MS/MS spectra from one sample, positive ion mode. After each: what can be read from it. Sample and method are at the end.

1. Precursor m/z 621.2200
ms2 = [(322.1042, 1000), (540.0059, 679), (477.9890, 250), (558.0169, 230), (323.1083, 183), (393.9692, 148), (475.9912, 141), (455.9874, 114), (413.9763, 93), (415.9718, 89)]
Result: Ion formula C34H34N2NaO8+; adduct and structure open. This ion alone may not settle the call. Much of the strong signal is not assigned to this ion. Eluted at 4.8 min.

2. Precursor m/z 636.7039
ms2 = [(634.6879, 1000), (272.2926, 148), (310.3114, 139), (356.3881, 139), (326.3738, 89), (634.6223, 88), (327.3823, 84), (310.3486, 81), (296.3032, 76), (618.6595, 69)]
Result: Ranked ion formulas (unconfirmed): C43H90NO+ (50% of fragment height). Eluted at 10.6 min.

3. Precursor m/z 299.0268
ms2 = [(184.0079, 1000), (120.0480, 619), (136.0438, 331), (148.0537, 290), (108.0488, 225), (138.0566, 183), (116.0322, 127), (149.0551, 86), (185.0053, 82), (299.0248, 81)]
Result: Ion C10H11N4O3S2+, likely [M+H]+ of C10H10N4O3S2; structure open. Eluted at 2.9 min.

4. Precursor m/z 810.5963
ms2 = [(146.9856, 1000, "C4H4O4P+"), (184.0767, 282, "C12H10NO+"), (627.5322, 231), (749.5143, 213), (808.5803, 189), (751.5226, 188), (810.5975, 176, "C46H85NO8P+ precursor"), (603.5342, 172, "C39H71O4+"), (625.5148, 148), (628.5366, 134)]
Result: Likely the lipid PC 38:4 (C46H84NO8P, [M+H]+). A better scan would help confirm this. Confidence 0.87. Eluted at 8.2 min.

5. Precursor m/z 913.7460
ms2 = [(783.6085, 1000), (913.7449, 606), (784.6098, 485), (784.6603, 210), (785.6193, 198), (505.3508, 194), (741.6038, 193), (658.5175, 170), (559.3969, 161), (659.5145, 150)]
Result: Unknown. Eluted at 11.5 min.

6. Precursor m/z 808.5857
ms2 = [(146.9844, 1000, "C4H4O4P+"), (184.0736, 584, "C5H15NO4P+"), (625.5257, 300), (265.2497, 270), (808.5868, 157), (207.9980, 128), (626.5176, 118), (751.5282, 109, "C43H76O8P+ loss of C3H7N"), (749.5100, 102), (135.1207, 100)]
Result: Likely the lipid PC 38:5 (C46H82NO8P, [M+H]+). Confidence 0.75. Eluted at 7.5 min.

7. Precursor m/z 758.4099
ms2 = [(344.1813, 1000), (227.1054, 490), (245.1311, 398, "C14H17N2O2+"), (588.3042, 311), (217.1339, 242, "C13H17N2O+"), (345.1806, 230), (247.1313, 194), (622.0346, 171), (199.1124, 170, "C14H15O+"), (491.2528, 161, "C24H35N4O7+")]
Result: Ion C37H56N7O10+, likely [M+H]+ of C37H55N7O10; structure open. Class: Carboxylic acids and derivatives. Confidence 0.84. Eluted at 3.5 min.
Possible structures for C37H55N7O10 [M+H]+ (probability): CC(NC(=O)C(N)C(C)C)C(=O)N1CCCC1C(=O)NC(Cc1ccccc1)C(=O)N1CCCC1C(=O)NC(CCC(=O)O)C(=O)NC(C(=O)O)C(C)C (in silico) 0.22 | something else 0.78

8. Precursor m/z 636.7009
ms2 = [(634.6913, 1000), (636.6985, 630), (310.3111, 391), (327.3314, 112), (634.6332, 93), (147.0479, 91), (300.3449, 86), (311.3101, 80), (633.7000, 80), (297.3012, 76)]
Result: Ranked ion formulas (unconfirmed): C43H90NO+ (29% of fragment height). Eluted at 9.6 min.

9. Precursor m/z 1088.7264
ms2 = [(666.6466, 1000), (667.6440, 370), (668.6459, 108), (118.0917, 84), (689.1229, 72), (426.3959, 69, "C26H52NO3+"), (685.6224, 60), (926.6788, 60), (282.1494, 58), (568.8433, 56)]
Result: Tentative composition C54H107NO18P+. Class: Sphingolipids. Confidence 0.73. Eluted at 6.9 min.
Possible structures for C54H106NO18P [M+H]+ (probability): MIPC t18:0/24:0, CCCCCCCCCCCCCCCCCCCCCCC(O)C(=O)NC(COP(=O)(O)OC1C(O)C(O)C(O)C(O)C1OC1OC(CO)C(O)C(O)C1O)C(O)C(O)CCCCCCCCCCCCCC 0.13 | something else 0.87

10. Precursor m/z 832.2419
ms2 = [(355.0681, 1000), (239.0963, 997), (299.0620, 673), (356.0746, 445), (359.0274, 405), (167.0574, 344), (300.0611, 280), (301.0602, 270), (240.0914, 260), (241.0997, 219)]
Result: Likely siloxane background ion. Confidence 0.95. Eluted at 10.4 min.

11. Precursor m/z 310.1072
ms2 = [(238.0875, 1000, "C15H12NO2+ loss of C3H4O2"), (310.1076, 362, "C18H16NO4+ precursor"), (282.0754, 259), (239.0884, 182), (210.0571, 154, "C13H8NO2+"), (210.0924, 127, "C14H12NO+"), (182.0612, 60, "C12H8NO+"), (211.0596, 38)]
Result: Tentative composition C18H16NO4+. Confidence 0.58. Eluted at 2.7 min.

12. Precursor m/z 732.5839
ms2 = [(184.0758, 1000, "C12H10NO+"), (339.2883, 350), (591.5511, 207, "C35H76O4P+"), (592.5490, 124, "C34H75NO4P+"), (474.3751, 122, "C26H53NO4P+"), (185.0747, 106), (340.2941, 102), (107.0919, 100), (355.1739, 98), (282.1789, 97)]
Result: A weak lead: PC O-33:1, C41H82NO7P, [M+H]+. A better scan would help confirm this. Confidence 0.70. Eluted at 7.4 min.

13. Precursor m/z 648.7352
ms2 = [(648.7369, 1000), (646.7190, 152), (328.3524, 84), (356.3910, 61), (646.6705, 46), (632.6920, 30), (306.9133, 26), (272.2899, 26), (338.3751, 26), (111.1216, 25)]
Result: Tentative composition C45H94N+. Eluted at 10.3 min.

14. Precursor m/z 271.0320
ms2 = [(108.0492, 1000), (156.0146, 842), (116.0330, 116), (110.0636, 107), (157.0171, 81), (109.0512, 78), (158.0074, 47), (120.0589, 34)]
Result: Best structure, with high confidence: sulfamethizole, Cc1nnc(NS(=O)(=O)c2ccc(N)cc2)s1 (C9H10N4O2S2, [M+H]+). Eluted at 2.5 min.

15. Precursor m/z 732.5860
ms2 = [(184.0751, 1000, "C5H15NO4P+"), (591.5710, 564, "C39H75O3+"), (339.2889, 322, "C21H39O3+"), (590.5569, 173, "C38H72NO3+"), (340.2935, 168), (589.5612, 168, "C39H73O3+"), (474.3754, 150, "C26H53NO4P+"), (592.5674, 149, "C38H74NO3+"), (309.2998, 93), (97.1049, 73)]
Result: Tentative composition C41H83NO7P+. Class: Glycerophospholipids. Confidence 0.75. Eluted at 8.0 min.

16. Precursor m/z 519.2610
ms2 = [(519.2654, 1000, "C24H40N4NaO5S+ precursor"), (307.1060, 79), (363.1773, 68), (251.0432, 58), (364.1685, 57), (196.1059, 55, "C7H15N3NaO2+"), (327.2722, 51, "C20H39OS+"), (251.1425, 47), (267.1681, 46), (223.0607, 41)]
Result: Tentative composition C24H40N4NaO5S+. This ion alone may not settle the call. Confidence 0.65. Eluted at 7.1 min.

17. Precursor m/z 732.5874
ms2 = [(184.0768, 1000, "C12H10NO+"), (591.5710, 934, "C39H75O3+"), (589.5508, 716), (339.2899, 399, "C21H39O3+"), (474.3751, 375, "C26H53NO4P+"), (592.5743, 306), (590.5602, 276), (253.2940, 181), (107.0899, 165), (306.2754, 155)]
Result: Tentative composition C41H83NO7P+. Class: Glycerophospholipids. Confidence 0.82. Eluted at 8.6 min.

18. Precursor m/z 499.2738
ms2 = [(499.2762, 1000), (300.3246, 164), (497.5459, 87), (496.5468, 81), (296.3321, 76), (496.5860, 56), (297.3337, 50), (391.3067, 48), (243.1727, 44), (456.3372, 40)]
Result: No confident match or formula. Eluted at 8.9 min.

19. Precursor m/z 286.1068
ms2 = [(268.0975, 1000, "C16H14NO3+ loss of H2O"), (212.1094, 327, "C14H14NO+ loss of C2H2O3"), (269.1006, 184), (98.1161, 74), (186.8335, 63), (185.1172, 56), (165.0953, 55), (184.1103, 44), (176.9982, 38)]
Result: Likely Coumarin 343, O=C(O)c1cc2cc3c4c(c2oc1=O)CCCN4CCC3 (C16H15NO4, [M+H]+). Class: Coumarins and derivatives. Confidence 0.82. Eluted at 4.7 min.
Possible structures for C16H15NO4 [M+H]+ (probability): Coumarin 343, O=C(O)c1cc2cc3c4c(c2oc1=O)CCCN4CCC3 0.82 | something else 0.18

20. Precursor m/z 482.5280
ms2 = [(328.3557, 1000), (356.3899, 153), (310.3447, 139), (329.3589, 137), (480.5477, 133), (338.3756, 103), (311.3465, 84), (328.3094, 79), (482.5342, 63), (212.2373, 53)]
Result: Tentative composition C32H68NO+. The call may need more than this one scan. Eluted at 12.1 min.

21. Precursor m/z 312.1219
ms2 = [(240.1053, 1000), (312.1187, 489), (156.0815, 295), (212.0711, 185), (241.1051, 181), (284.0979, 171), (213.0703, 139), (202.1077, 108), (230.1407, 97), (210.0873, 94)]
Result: Ion C18H18NO4+, likely [M+H]+ of C18H17NO4; structure open. Much of the strong signal is not assigned to this ion. Eluted at 4.2 min.

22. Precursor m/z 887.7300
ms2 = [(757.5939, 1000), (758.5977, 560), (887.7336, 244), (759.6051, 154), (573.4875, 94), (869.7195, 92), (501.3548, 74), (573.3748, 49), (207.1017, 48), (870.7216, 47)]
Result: Tentative composition C53H100NaO8+. Eluted at 11.2 min.

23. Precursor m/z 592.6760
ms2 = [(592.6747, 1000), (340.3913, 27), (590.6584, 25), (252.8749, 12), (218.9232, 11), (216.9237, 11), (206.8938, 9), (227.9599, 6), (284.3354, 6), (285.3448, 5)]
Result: Tentative composition C41H86N+. Eluted at 12.3 min.

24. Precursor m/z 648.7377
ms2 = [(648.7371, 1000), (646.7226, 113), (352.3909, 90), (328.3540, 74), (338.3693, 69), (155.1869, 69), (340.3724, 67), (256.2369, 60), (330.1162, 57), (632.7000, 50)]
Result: Tentative composition C45H94N+. Eluted at 11.5 min.

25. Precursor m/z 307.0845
ms2 = [(204.0451, 1000, "C6H10N3O3S+"), (241.1104, 993, "C13H13N4O+ loss of H2O2S"), (307.0860, 799, "C13H15N4O3S+ precursor"), (124.0917, 708), (184.0067, 693, "C7H6NO3S+"), (123.0817, 450, "C8H11O+"), (148.0519, 302, "C7H6N3O+"), (120.0474, 290, "C4H10NOS+"), (136.0427, 153, "C4H10NO2S+"), (205.0441, 139, "C10H9N2OS+")]
Result: Likely Cc1cc(C)nc(NS(=O)(=O)c2ccc(NC=O)cc2)n1 (C13H14N4O3S, [M+H]+). Class: Benzene and substituted derivatives. Confidence 0.72. Eluted at 2.5 min.
Possible structures for C13H14N4O3S [M+H]+ (probability): Cc1cc(C)nc(NS(=O)(=O)c2ccc(NC=O)cc2)n1 0.72 | something else 0.28

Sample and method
Mass spectrometer: maXis
Sample metadata: run type: pooled QC
Data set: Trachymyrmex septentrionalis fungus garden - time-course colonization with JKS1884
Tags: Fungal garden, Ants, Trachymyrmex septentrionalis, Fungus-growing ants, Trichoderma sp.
